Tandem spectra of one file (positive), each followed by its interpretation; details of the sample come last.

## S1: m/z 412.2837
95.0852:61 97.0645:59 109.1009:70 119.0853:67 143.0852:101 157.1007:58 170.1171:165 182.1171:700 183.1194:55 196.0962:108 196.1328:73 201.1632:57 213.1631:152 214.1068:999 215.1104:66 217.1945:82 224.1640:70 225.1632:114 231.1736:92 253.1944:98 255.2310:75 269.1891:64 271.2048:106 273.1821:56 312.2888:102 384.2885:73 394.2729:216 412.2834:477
Composition C26H38NO3+; not identified further. Likely class: Prenol lipids. Estimated probability 0.99. Eluted at 398 s.
Assigned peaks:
  412.2834: precursor
  394.2729: C26H36NO2+ (H2O lost)
  384.2885: C25H38NO2+ (CO lost)
  271.2048: C19H27O+
  269.1891: C19H25O+
  255.2310: C16H31O2+
  253.1944: C19H25+
  231.1736: C16H23O+
  225.1632: C17H21+
  224.1640: C13H22NO2+
  217.1945: C16H25+
  213.1631: C16H21+
  201.1632: C15H21+
  196.1328: C11H18NO2+
  196.0962: C10H14NO3+
  182.1171: C10H16NO2+
  170.1171: C9H16NO2+
  157.1007: C12H13+
  143.0852: C11H11+
  119.0853: C9H11+
  109.1009: C8H13+
  97.0645: C6H9O+
  95.0852: C7H11+

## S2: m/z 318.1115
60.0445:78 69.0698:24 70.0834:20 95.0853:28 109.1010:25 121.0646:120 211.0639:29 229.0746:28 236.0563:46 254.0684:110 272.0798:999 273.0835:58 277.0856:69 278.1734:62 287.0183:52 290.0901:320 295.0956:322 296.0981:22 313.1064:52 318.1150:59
Low-mass fragments fit 121.0646 C8H9O+, 60.0445 C2H6NO+. Eluted at 398 s.

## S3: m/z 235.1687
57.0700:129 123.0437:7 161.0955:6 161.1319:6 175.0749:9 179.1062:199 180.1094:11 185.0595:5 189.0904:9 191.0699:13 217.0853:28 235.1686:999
[M+H]+ of C15H22O2, probably 3,5-Ditert-butyl-4-hydroxybenzaldehyde, CC(C)(C)c1cc(C=O)cc(C(C)(C)C)c1O. Estimated probability 0.87. Eluted at 400 s.
Assigned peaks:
  235.1686: precursor
  179.1062: C11H15O2+ (*c1cc(C=O)cc(C(C)(C)C)c1O)
  57.0700: C4H9+ (*C(C)(C)C)
Structure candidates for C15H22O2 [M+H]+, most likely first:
  3,5-Ditert-butyl-4-hydroxybenzaldehyde, CC(C)(C)c1cc(C=O)cc(C(C)(C)C)c1O: 0.87
  3,5-Di-tert-butylsalicylaldehyde, CC(C)(C)c1cc(C=O)c(O)c(C(C)(C)C)c1: 0.06
  something else: 0.07

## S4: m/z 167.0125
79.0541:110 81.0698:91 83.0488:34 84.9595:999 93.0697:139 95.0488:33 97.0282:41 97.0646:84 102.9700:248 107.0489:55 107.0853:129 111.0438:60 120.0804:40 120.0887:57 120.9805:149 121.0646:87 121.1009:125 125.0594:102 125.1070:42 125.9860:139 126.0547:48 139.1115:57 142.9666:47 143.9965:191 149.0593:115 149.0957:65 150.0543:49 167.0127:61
Ion formula probably C11H3O2+. Possibly formed in the source. Eluted at 405 s.

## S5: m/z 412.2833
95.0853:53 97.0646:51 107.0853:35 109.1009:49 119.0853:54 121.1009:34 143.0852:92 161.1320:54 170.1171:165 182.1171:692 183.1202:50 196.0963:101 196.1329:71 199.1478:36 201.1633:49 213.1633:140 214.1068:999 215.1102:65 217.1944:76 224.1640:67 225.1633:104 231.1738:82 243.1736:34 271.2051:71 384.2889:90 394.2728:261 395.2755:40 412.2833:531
Composition C26H38NO3+; not identified further. Likely class: Prenol lipids. Estimated probability 0.99. Eluted at 409 s.
Assigned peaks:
  412.2833: precursor
  394.2728: C26H36NO2+ (H2O lost)
  384.2889: C25H38NO2+ (CO lost)
  271.2051: C19H27O+
  231.1738: C16H23O+
  225.1633: C17H21+
  224.1640: C13H22NO2+
  217.1944: C16H25+
  213.1633: C16H21+
  201.1633: C15H21+
  196.1329: C11H18NO2+
  196.0963: C10H14NO3+
  182.1171: C10H16NO2+
  170.1171: C9H16NO2+
  161.1320: C12H17+
  143.0852: C11H11+
  119.0853: C9H11+
  109.1009: C8H13+
  97.0646: C6H9O+
  95.0853: C7H11+

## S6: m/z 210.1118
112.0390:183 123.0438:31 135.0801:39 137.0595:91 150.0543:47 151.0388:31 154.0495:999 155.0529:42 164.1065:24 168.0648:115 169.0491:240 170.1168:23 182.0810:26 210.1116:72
Ion C11H16NO3+, likely [M+H]+ of C11H15NO3; structure open. Estimated probability 0.85. Eluted at 414 s.
Assigned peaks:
  210.1116: precursor
  168.0648: C8H10NO3+ (C3H6 lost)
  154.0495: C7H8NO3+ (C4H8 lost)
  150.0543: C8H8NO2+ (C3H8O lost)
  137.0595: C8H9O2+ (C3H7NO lost)
  112.0390: C5H6NO2+ (C6H10O lost)

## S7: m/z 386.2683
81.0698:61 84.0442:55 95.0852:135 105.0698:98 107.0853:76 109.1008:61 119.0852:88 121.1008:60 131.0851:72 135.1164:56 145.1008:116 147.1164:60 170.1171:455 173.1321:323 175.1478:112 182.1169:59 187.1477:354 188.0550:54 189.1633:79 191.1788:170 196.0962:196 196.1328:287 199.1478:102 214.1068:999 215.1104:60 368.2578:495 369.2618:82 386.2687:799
Ion C24H36NO3+, likely [M+H]+ of C24H35NO3; structure open. Estimated probability 0.89. Eluted at 415 s.
Assigned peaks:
  386.2687: precursor
  368.2578: C24H34NO2+ (H2O lost)
  199.1478: C15H19+
  196.1328: C11H18NO2+
  196.0962: C10H14NO3+
  191.1788: C14H23+
  189.1633: C14H21+
  187.1477: C14H19+
  182.1169: C10H16NO2+
  175.1478: C13H19+
  173.1321: C13H17+
  170.1171: C9H16NO2+
  147.1164: C11H15+
  145.1008: C11H13+
  135.1164: C10H15+
  131.0851: C10H11+
  121.1008: C9H13+
  119.0852: C9H11+
  109.1008: C8H13+
  107.0853: C8H11+
  105.0698: C8H9+
  95.0852: C7H11+
  84.0442: C4H6NO+
  81.0698: C6H9+

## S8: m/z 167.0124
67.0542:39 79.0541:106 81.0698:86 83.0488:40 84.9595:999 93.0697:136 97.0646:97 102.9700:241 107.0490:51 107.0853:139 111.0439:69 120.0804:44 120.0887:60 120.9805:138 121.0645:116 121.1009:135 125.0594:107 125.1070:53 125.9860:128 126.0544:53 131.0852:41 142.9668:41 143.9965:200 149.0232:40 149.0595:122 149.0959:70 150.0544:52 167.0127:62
Reads as calcium adduct ion (CaC5H7N2O2+). Estimated probability 0.54. Eluted at 418 s.

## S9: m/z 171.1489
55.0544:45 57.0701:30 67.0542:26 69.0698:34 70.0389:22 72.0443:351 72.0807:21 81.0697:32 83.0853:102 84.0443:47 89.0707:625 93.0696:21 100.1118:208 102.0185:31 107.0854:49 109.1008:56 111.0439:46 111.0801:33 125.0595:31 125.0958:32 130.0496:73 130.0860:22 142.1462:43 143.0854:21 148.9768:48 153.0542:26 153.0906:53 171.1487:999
Ion C9H19N2O+, likely [M+H]+ of C9H18N2O; structure open. This scan alone may not settle the call. Estimated probability 0.81. Eluted at 422 s.
Assigned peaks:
  171.1487: precursor
  125.0958: C8H13O+ (CH6N2 lost)
  111.0801: C7H11O+ (C2H8N2 lost)
  109.1008: C8H13+ (CH6N2O lost)
  107.0854: C8H11+ (CH8N2O lost)
  100.1118: C6H14N+ (C3H5NO lost)
  89.0707: C3H9N2O+ (C6H10 lost)
  84.0443: C4H6NO+ (C5H13N lost)
  83.0853: C6H11+ (C3H8N2O lost)
  81.0697: C6H9+ (C3H10N2O lost)
  72.0443: C3H6NO+ (C6H13N lost)
  69.0698: C5H9+
  67.0542: C5H7+
  57.0701: C4H9+
  55.0544: C4H7+
Structure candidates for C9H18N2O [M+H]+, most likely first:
  3-Cyclohexyl-1,1-dimethylurea, CN(C)C(=O)NC1CCCCC1: 0.14
  1-Cyclohexyl-3-ethylurea, CCNC(=O)NC1CCCCC1: 0.03
  something else: 0.83

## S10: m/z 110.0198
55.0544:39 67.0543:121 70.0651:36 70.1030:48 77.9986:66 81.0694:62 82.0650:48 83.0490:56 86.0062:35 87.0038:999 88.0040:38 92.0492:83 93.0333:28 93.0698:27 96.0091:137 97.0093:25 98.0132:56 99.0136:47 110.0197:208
Reads as magnesium adduct ion (MgC2H4N3O+). This scan alone may not settle the call. Estimated probability 0.89. Eluted at 424 s.

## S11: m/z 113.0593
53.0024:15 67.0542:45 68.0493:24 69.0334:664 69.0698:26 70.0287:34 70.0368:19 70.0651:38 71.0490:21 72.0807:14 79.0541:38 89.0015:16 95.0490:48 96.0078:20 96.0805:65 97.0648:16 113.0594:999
Tentatively (Hydroxyethyl)methacrylate, C=C(C)C(=O)OCCO (C6H10O3, [M+H-H2O]+). Estimated probability 0.67. Eluted at 430 s.
Assigned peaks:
  113.0594: precursor
  95.0490: C6H7O+ (H2O lost)
  69.0334: C4H5O+ (C2H4O lost)
  67.0542: C5H7+ (CH2O2 lost)
Structure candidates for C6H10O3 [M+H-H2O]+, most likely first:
  (Hydroxyethyl)methacrylate, C=C(C)C(=O)OCCO: 0.67
  something else: 0.33

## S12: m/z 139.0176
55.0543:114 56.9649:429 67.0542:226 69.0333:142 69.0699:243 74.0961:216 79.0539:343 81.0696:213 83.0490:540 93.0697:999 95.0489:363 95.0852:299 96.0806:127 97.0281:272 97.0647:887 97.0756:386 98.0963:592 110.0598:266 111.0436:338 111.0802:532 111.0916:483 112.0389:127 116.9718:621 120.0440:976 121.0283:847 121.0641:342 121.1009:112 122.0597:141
Low-mass fragments fit 55.0543 C4H7+. Eluted at 431 s.

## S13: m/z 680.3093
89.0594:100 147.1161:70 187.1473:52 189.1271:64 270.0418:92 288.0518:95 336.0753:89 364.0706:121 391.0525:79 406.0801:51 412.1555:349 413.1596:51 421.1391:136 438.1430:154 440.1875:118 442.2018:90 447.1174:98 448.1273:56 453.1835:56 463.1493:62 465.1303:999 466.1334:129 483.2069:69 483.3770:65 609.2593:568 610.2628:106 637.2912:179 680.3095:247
Low-mass fragments fit 147.1161 C11H15+, 89.0594 C4H9O2+. Eluted at 432 s.

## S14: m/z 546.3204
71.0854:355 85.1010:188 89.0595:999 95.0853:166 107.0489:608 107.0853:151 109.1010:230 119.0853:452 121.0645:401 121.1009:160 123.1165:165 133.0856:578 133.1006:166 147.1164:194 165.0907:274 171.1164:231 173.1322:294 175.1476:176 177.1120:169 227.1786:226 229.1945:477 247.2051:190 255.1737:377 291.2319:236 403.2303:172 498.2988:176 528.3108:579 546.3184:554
Ion formula probably C34H44NO5+. Estimated probability 0.56. Eluted at 433 s.
Assigned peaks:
  546.3184: precursor
  528.3108: C34H42NO4+ (H2O lost)
  498.2988: C33H40NO3+ (CH4O2 lost)
  291.2319: C19H31O2+
  255.1737: C18H23O+
  247.2051: C17H27O+
  229.1945: C17H25+
  227.1786: C17H23+
  175.1476: C13H19+
  173.1322: C13H17+
  171.1164: C13H15+
  165.0907: C10H13O2+
  147.1164: C11H15+
  133.1006: C10H13+
  123.1165: C9H15+
  121.1009: C9H13+
  121.0645: C8H9O+
  119.0853: C9H11+
  109.1010: C8H13+
  107.0853: C8H11+
  107.0489: C7H7O+
  95.0853: C7H11+
  85.1010: C6H13+
  71.0854: C5H11+

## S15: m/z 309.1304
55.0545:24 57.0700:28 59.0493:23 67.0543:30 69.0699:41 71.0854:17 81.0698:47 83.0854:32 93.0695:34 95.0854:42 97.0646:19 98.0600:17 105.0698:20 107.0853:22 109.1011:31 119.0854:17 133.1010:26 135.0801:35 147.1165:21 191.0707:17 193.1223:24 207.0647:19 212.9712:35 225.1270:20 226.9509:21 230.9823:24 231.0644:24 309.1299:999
Ion C14H22NaO6+, likely [M+Na]+ of C14H22O6; structure open. Estimated probability 0.77. Eluted at 434 s.
Assigned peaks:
  309.1299: precursor
  207.0647: C11H11O4+
  193.1223: C12H17O2+
  191.0707: C11H11O3+
  147.1165: C11H15+
  135.0801: C9H11O+
  133.1010: C10H13+
  119.0854: C9H11+
  109.1011: C8H13+
  107.0853: C8H11+
  105.0698: C8H9+
  97.0646: C6H9O+
  95.0854: C7H11+
  93.0695: C7H9+
  83.0854: C6H11+
  81.0698: C6H9+
  71.0854: C5H11+
  69.0699: C5H9+
  67.0543: C5H7+
  59.0493: C3H7O+
  57.0700: C4H9+
  55.0545: C4H7+

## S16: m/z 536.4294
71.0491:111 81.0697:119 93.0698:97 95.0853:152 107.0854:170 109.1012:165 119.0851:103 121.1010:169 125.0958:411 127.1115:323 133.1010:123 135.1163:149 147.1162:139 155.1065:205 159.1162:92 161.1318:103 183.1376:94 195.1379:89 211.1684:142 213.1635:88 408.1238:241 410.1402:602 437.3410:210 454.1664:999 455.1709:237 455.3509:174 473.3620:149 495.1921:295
Ion formula probably C32H58NO5+. Estimated probability 0.52. Eluted at 434 s.
Assigned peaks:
  473.3620: C30H49O4+ (C2H9NO lost)
  455.3509: C30H47O3+ (C2H11NO2 lost)
  437.3410: C30H45O2+ (C2H13NO3 lost)
  213.1635: C16H21+
  211.1684: C13H23O2+
  195.1379: C12H19O2+
  183.1376: C11H19O2+
  161.1318: C12H17+
  159.1162: C12H15+
  155.1065: C9H15O2+
  147.1162: C11H15+
  135.1163: C10H15+
  133.1010: C10H13+
  127.1115: C8H15O+
  125.0958: C8H13O+
  121.1010: C9H13+
  119.0851: C9H11+
  109.1012: C8H13+
  107.0854: C8H11+
  95.0853: C7H11+
  93.0698: C7H9+
  81.0697: C6H9+
  71.0491: C4H7O+
Structure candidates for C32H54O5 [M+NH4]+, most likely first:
  24-Hydroxygeminivitamin D3, C=C1C(=CC=C2CCCC3(C)C2CCC3C(CCCC(C)(C)O)CCC(O)C(C)(C)O)CC(O)CC1O: 0.14
  CC(=O)OC1CCC2(CO)C(CCC3(C)C2CCC2C(C4(C)CCC(C(C)(C)O)O4)CCC23C)C1(C)C: 0.04
  something else: 0.82

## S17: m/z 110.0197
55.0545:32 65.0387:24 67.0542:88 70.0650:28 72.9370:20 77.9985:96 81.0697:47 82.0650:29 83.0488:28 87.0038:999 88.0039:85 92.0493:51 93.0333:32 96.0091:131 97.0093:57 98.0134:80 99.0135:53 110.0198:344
Reads as magnesium adduct ion (MgC2H4N3O+). This scan alone may not settle the call. Estimated probability 0.89. Eluted at 435 s.

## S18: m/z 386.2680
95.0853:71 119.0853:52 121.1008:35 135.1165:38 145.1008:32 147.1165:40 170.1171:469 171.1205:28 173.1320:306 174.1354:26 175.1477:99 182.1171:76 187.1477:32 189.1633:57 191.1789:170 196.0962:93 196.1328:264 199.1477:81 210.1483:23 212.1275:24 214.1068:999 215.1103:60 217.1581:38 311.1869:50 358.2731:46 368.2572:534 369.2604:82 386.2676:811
Ion C24H36NO3+, likely [M+H]+ of C24H35NO3; structure open. Estimated probability 0.92. Eluted at 436 s.
Assigned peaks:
  386.2676: precursor
  368.2572: C24H34NO2+ (H2O lost)
  358.2731: C23H36NO2+ (CO lost)
  199.1477: C15H19+
  196.1328: C11H18NO2+
  196.0962: C10H14NO3+
  191.1789: C14H23+
  189.1633: C14H21+
  182.1171: C10H16NO2+
  175.1477: C13H19+
  173.1320: C13H17+
  170.1171: C9H16NO2+
  119.0853: C9H11+
  95.0853: C7H11+

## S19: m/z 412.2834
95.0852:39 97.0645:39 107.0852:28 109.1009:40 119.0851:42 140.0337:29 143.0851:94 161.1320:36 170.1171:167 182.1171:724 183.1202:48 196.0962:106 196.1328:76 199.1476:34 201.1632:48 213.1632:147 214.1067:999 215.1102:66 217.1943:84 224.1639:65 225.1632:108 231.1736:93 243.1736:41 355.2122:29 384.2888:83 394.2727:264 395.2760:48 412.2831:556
Composition C26H38NO3+; not identified further. Likely class: Prenol lipids. Estimated probability 0.99. Eluted at 438 s.
Assigned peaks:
  412.2831: precursor
  394.2727: C26H36NO2+ (H2O lost)
  384.2888: C25H38NO2+ (CO lost)
  243.1736: C17H23O+
  231.1736: C16H23O+
  225.1632: C17H21+
  224.1639: C13H22NO2+
  217.1943: C16H25+
  213.1632: C16H21+
  201.1632: C15H21+
  196.1328: C11H18NO2+
  196.0962: C10H14NO3+
  182.1171: C10H16NO2+
  170.1171: C9H16NO2+
  143.0851: C11H11+
  119.0851: C9H11+
  109.1009: C8H13+

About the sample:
Organism: Alternaria
Mass spectrometer: Q Exactive
This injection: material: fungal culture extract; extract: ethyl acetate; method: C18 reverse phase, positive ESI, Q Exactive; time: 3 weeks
Dataset: Chemical and Genetic Fungal Diversity
Keywords: LCMS, ALTERNARIA
Repository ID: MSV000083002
